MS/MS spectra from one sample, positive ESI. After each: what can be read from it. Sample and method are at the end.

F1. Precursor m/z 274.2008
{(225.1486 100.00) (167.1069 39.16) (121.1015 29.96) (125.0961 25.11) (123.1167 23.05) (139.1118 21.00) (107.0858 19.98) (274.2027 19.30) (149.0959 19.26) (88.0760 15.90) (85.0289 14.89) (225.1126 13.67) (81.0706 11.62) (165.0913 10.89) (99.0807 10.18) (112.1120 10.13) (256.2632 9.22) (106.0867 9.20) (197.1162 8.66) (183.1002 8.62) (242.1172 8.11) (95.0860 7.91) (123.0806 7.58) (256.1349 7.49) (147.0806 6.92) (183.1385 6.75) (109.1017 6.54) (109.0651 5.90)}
Likely formula C14H24O4 ([M+NH4]+, ion C14H28NO4+). Retention time: 7.6 min.
Peak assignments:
81.0706 C6H9+
85.0289 C4H5O2+
95.0860 C7H11+
99.0807 C6H11O+
107.0858 C8H11+
109.0651 C7H9O+
109.1017 C8H13+
121.1015 C9H13+
123.0806 C8H11O+
123.1167 C9H15+
125.0961 C8H13O+
139.1118 C9H15O+
147.0806 C10H11O+
149.0959 C10H13O+
183.1385 C11H19O2+ (C3H9NO2 lost)
225.1486 C13H21O3+ (CH7NO lost)
274.2027 C14H28NO4+ (precursor)

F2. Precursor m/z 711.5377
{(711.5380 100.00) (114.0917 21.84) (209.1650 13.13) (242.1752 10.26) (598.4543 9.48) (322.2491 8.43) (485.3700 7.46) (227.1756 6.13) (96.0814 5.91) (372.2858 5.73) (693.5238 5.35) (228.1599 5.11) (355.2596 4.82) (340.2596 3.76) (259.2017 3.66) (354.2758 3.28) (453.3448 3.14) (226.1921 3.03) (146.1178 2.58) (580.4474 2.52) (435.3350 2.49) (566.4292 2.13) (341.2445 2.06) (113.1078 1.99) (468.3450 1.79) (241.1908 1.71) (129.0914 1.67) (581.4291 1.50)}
Likely formula C37H70N6O7 ([M+H]+, ion C37H71N6O7+). Retention time: 7.6 min.
Candidates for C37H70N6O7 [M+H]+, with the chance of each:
COC(=O)CCCCCNC(=O)CCCCCNC(=O)CCCCCNC(=O)CCCCCNC(=O)CCCCCNC(=O)CCCCCN (in silico) 0.17
not listed 0.83
Peak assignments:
96.0814 C6H10N+
113.1078 C6H13N2+
114.0917 C6H12NO+
129.0914 C7H13O2+
146.1178 C7H16NO2+
209.1650 C12H21N2O+
226.1921 C12H24N3O+
227.1756 C12H23N2O2+
228.1599 C12H22NO3+
241.1908 C13H25N2O2+
242.1752 C13H24NO3+
259.2017 C13H27N2O3+
322.2491 C18H32N3O2+
340.2596 C18H34N3O3+
341.2445 C18H33N2O4+
354.2758 C19H36N3O3+
355.2596 C19H35N2O4+
372.2858 C19H38N3O4+
453.3448 C24H45N4O4+
468.3450 C25H46N3O5+
485.3700 C25H49N4O5+
566.4292 C30H56N5O5+
581.4291 C31H57N4O6+
598.4543 C31H60N5O6+
711.5380 C37H71N6O7+ (precursor)

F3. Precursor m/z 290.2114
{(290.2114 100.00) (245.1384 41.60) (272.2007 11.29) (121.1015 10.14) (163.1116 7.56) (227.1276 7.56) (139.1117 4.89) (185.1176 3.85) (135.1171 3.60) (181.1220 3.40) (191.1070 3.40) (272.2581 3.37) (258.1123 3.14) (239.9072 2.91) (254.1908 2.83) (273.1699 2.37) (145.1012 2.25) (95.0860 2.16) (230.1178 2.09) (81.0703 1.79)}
Composition C18H28NO2+; not identified further. Retention time: 7.7 min.

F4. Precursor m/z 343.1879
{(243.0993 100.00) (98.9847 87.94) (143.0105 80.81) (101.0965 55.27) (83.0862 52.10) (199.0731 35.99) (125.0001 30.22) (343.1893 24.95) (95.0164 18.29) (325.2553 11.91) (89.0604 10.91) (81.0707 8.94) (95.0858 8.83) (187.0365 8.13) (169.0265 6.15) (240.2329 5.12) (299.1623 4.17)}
[M+H]+ of C14H31O7P; best candidate, uncertain: bis(2-butoxyethyl) 2-hydroxyethyl phosphate, CCCCOCCOP(=O)(OCCO)OCCOCCCC. Retention time: 7.8 min.
Candidates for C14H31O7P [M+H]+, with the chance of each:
bis(2-butoxyethyl) 2-hydroxyethyl phosphate, CCCCOCCOP(=O)(OCCO)OCCOCCCC 0.63
CCCCOCCOCCOP(=O)(O)OCCOCCCC (in silico) 0.05
not listed 0.32
Peak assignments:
81.0707 C6H9+
83.0862 C6H11+
89.0604 C4H9O2+
95.0858 C7H11+
98.9847 H4O4P+
101.0965 C6H13O+
125.0001 C2H6O4P+
143.0105 C2H8O5P+
169.0265 C4H10O5P+
187.0365 C4H12O6P+
199.0731 C6H16O5P+
243.0993 C8H20O6P+
299.1623 C12H28O6P+ (C2H4O lost)
343.1893 C14H32O7P+ (precursor)

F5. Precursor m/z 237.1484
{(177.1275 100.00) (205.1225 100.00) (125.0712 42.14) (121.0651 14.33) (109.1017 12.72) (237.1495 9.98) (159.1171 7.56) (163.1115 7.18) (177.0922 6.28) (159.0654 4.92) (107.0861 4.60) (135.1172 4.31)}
Likely formula C14H20O3 ([M+H]+, ion C14H21O3+). Retention time: 7.8 min.
Peak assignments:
107.0861 C8H11+
109.1017 C8H13+
121.0651 C8H9O+
135.1172 C10H15+
159.1171 C12H15+ (C2H6O3 lost)
163.1115 C11H15O+ (C3H6O2 lost)
177.0922 C11H13O2+ (C3H8O lost)
177.1275 C12H17O+ (C2H4O2 lost)
205.1225 C13H17O2+ (CH4O lost)
237.1495 C14H21O3+ (precursor)

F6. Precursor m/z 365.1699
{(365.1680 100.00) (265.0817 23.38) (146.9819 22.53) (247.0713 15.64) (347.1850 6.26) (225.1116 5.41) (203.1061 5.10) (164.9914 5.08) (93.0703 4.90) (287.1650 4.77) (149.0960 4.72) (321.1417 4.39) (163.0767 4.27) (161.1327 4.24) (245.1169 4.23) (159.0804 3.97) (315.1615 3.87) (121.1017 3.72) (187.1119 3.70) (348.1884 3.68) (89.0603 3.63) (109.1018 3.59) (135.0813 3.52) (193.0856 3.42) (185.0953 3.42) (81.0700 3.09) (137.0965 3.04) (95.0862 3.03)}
Small ions: 161.1327 C12H17+, 159.0804 C11H11O+, 149.0960 C10H13O+, 137.0965 C9H13O+, 121.1017 C9H13+, 109.1018 C8H13+, 95.0862 C7H11+, 93.0703 C7H9+, 89.0603 C4H9O2+, 81.0700 C6H9+. Often a marker: 89.0603 (polyethylene glycol unit); isomers are possible. Formula: undetermined. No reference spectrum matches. Retention time: 7.8 min.

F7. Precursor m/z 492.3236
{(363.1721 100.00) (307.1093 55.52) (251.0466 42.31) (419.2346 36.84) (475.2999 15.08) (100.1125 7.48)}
[M+NH4]+ of C28H43O4P; best candidate, uncertain: bis(2,4-ditert-butylphenyl) hydrogen phosphate, CC(C)(C)c1ccc(OP(=O)(O)Oc2ccc(C(C)(C)C)cc2C(C)(C)C)c(C(C)(C)C)c1. Likely class: Organic phosphoric acids and derivatives. Retention time: 7.9 min.
Candidates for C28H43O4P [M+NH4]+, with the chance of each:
bis(2,4-ditert-butylphenyl) hydrogen phosphate, CC(C)(C)c1ccc(OP(=O)(O)Oc2ccc(C(C)(C)C)cc2C(C)(C)C)c(C(C)(C)C)c1 0.63
bis(2,6-ditert-butylphenyl) hydrogen phosphate, CC(C)(C)c1cccc(C(C)(C)C)c1OP(=O)(O)Oc1c(C(C)(C)C)cccc1C(C)(C)C 0.04
bis(3,5-ditert-butylphenyl) hydrogen phosphate, CC(C)(C)c1cc(OP(=O)(O)Oc2cc(C(C)(C)C)cc(C(C)(C)C)c2)cc(C(C)(C)C)c1 0.03
not listed 0.30
Peak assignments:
251.0466 C12H12O4P+
307.1093 C16H20O4P+
363.1721 C20H28O4P+
419.2346 C24H36O4P+ (C4H11N lost)

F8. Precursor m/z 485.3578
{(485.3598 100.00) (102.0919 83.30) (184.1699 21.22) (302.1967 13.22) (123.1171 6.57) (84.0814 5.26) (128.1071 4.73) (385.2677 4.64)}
[M+H]+ of C26H48N2O6; a weak lead is CC1(C)CC(OC(=O)CCC(=O)OC2CC(C)(C)N(CCO)C(C)(C)C2)CC(C)(C)N1CCO or something close to it. Retention time: 8.0 min.
Candidates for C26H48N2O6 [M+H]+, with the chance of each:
CC1(C)CC(OC(=O)CCC(=O)OC2CC(C)(C)N(CCO)C(C)(C)C2)CC(C)(C)N1CCO 0.41
CCON1C(C)(C)CC(OC(=O)CCC(=O)OC2CC(C)(C)N(OCC)C(C)(C)C2)CC1(C)C 0.04
not listed 0.55
Peak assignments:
84.0814 C5H10N+
102.0919 C5H12NO+
123.1171 C9H15+
128.1071 C7H14NO+
184.1699 C11H22NO+
302.1967 C15H28NO5+
485.3598 C26H49N2O6+ (precursor)

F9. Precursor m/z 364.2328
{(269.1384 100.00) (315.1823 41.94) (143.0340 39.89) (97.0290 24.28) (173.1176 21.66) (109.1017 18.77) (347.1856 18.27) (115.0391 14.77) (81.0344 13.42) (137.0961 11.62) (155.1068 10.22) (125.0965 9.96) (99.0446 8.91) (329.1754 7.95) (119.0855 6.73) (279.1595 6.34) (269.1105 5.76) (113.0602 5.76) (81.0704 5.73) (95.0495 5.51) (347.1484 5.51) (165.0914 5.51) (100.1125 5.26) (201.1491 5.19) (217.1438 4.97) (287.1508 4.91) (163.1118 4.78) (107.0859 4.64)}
Ion formula probably C17H34NO7+. Retention time: 8.0 min.
Peak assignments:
81.0344 C5H5O+
81.0704 C6H9+
95.0495 C6H7O+
97.0290 C5H5O2+
99.0446 C5H7O2+
107.0859 C8H11+
109.1017 C8H13+
113.0602 C6H9O2+
115.0391 C5H7O3+
119.0855 C9H11+
125.0965 C8H13O+
137.0961 C9H13O+
143.0340 C6H7O4+
155.1068 C9H15O2+
163.1118 C11H15O+
165.0914 C10H13O2+
173.1176 C9H17O3+
201.1491 C11H21O3+
217.1438 C11H21O4+
269.1384 C14H21O5+ (C3H13NO2 lost)
279.1595 C16H23O4+ (CH11NO3 lost)

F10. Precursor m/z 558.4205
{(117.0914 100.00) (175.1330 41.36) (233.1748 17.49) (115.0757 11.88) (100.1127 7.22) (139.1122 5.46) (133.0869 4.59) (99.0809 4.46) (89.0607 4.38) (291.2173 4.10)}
[M+NH4]+ of C27H56O10; best candidate, uncertain: PPG (9), CC(O)COC(C)COC(C)COC(C)COC(C)COC(C)COC(C)COC(C)COC(C)CO. Retention time: 8.1 min.
Candidates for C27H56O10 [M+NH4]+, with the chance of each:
PPG (9), CC(O)COC(C)COC(C)COC(C)COC(C)COC(C)COC(C)COC(C)COC(C)CO 0.66
not listed 0.34
Peak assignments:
89.0607 C4H9O2+
99.0809 C6H11O+
115.0757 C6H11O2+
117.0914 C6H13O2+
133.0869 C6H13O3+
139.1122 C9H15O+
175.1330 C9H19O3+
233.1748 C12H25O4+
291.2173 C15H31O5+

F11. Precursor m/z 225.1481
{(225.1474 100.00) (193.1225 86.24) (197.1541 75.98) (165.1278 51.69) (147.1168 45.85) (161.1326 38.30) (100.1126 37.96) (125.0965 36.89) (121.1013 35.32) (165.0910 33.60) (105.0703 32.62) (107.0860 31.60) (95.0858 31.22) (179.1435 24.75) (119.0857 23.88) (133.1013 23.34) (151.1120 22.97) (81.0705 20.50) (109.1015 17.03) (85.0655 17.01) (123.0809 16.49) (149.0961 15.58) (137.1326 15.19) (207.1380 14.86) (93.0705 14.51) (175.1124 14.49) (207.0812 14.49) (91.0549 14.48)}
Precursor loses CO to 197.1541, CH4O to 193.1225, C2H4O2 to 165.1278, CH2O2 + H2O to 161.1326. Small ions: 165.1278 C11H17O+, 161.1326 C12H17+, 151.1120 C10H15O+, 149.0961 C10H13O+, 147.1168 C11H15+, 137.1326 C10H17+, 133.1013 C10H13+, 125.0965 C8H13O+, 123.0809 C8H11O+, 121.1013 C9H13+, 119.0857 C9H11+, 109.1015 C8H13+, 107.0860 C8H11+, 105.0703 C8H9+, 100.1126 C6H14N+, 95.0858 C7H11+, 93.0705 C7H9+, 91.0549 C7H7+, 81.0705 C6H9+. Often a marker: 91.0549 (benzyl or tropylium); isomers are possible. Formula: undetermined. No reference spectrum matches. Retention time: 8.1 min.

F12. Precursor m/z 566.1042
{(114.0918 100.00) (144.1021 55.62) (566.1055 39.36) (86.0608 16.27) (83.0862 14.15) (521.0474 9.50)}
Small ions: 144.1021 C7H14NO2+, 114.0918 C6H12NO+, 83.0862 C6H11+. Formula: undetermined. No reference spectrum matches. Retention time: 8.1 min.

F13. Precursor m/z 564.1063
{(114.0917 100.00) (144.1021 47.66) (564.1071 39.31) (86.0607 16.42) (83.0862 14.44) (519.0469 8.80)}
Small ions: 144.1021 C7H14NO2+, 114.0917 C6H12NO+, 86.0607 C4H8NO+, 83.0862 C6H11+. Formula: undetermined. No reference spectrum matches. Retention time: 8.1 min.

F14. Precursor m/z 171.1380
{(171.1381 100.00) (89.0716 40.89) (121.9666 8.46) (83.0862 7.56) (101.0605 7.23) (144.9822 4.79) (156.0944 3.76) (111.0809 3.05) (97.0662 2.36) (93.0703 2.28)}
Likely formula C10H18O2 ([M+H]+, ion C10H19O2+). Retention time: 8.2 min.

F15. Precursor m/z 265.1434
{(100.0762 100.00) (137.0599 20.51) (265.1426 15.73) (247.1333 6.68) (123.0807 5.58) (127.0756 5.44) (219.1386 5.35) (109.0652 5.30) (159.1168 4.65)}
Composition C15H21O4+; not identified further. Some main peaks are unassigned, so the spectrum may be mixed. Retention time: 8.4 min.

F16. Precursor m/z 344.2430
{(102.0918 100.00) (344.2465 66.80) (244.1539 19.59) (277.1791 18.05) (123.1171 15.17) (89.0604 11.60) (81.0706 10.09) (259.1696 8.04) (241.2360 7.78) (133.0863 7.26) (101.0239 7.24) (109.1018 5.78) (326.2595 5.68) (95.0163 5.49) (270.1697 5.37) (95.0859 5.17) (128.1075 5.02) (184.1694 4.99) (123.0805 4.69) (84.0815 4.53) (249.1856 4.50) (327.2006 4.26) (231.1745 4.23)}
Candidate ion formulas, none certain: C18H34NO5+, score 0.64. If right, neutral C18H33NO5, [M+H]+. Under C18H34NO5+: main product ions: 270.1697 C14H24NO4+, 259.1696 C17H23O2+, 249.1856 C16H25O2+, 244.1539 C12H22NO4+, 231.1745 C16H23O+, 184.1694 C11H22NO+, 128.1075 C7H14NO+, 123.1171 C9H15+, 123.0805 C8H11O+, 109.1018 C8H13+, 102.0918 C5H12NO+, 101.0239 C4H5O3+, 95.0859 C7H11+, 84.0815 C5H10N+, 81.0706 C6H9+. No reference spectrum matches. Retention time: 8.5 min.

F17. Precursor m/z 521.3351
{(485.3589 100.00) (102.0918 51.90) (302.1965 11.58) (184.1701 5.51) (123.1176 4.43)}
Precursor loses HCl to 485.3589. Small ions: 102.0918 C5H12NO+. Formula: undetermined. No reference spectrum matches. Retention time: 8.5 min.

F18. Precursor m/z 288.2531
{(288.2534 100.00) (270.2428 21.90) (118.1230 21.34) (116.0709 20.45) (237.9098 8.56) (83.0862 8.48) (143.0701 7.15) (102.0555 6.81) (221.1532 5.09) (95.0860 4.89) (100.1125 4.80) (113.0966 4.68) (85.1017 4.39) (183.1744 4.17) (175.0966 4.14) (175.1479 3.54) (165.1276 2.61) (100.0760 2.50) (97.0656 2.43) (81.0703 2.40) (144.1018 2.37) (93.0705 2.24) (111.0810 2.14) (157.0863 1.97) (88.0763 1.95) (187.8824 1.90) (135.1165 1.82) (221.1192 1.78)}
Ion formula probably C16H34NO3+. The call may need more than this one scan. Retention time: 8.5 min.
Peak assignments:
81.0703 C6H9+
83.0862 C6H11+
85.1017 C6H13+
88.0763 C4H10NO+
93.0705 C7H9+
95.0860 C7H11+
97.0656 C6H9O+
100.0760 C5H10NO+
100.1125 C6H14N+
102.0555 C4H8NO2+
111.0810 C7H11O+
113.0966 C7H13O+
116.0709 C5H10NO2+
118.1230 C6H16NO+
135.1165 C10H15+
143.0701 C7H11O3+
144.1018 C7H14NO2+
157.0863 C8H13O3+
175.1479 C13H19+
183.1744 C12H23O+
270.2428 C16H32NO2+ (H2O lost)
288.2534 C16H34NO3+ (precursor)

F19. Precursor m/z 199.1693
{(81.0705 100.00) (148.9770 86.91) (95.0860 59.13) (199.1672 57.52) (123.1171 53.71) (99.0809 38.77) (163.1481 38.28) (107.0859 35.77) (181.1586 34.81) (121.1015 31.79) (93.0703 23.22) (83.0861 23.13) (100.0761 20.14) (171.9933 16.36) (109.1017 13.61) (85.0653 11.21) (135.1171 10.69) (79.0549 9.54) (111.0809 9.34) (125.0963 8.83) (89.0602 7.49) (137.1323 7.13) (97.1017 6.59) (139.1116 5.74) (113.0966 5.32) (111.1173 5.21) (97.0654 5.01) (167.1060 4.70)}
Precursor loses H2O to 181.1586, 2 H2O to 163.1481. Small ions: 139.1116 C9H15O+, 137.1323 C10H17+, 125.0963 C8H13O+, 123.1171 C9H15+, 113.0966 C7H13O+, 111.1173 C8H15+, 111.0809 C7H11O+, 109.1017 C8H13+, 99.0809 C6H11O+, 97.1017 C7H13+, 97.0654 C6H9O+, 95.0860 C7H11+, 89.0602 C4H9O2+, 85.0653 C5H9O+, 83.0861 C6H11+, 81.0705 C6H9+. Formula: undetermined. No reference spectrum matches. Retention time: 8.5 min.

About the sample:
MS platform: Q Exactive
Study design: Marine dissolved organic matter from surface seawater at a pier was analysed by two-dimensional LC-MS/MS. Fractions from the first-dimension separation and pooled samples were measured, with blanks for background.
Run type: pooled QC
Method: basic mobile phase
Study: 2D-DOM I
Keywords: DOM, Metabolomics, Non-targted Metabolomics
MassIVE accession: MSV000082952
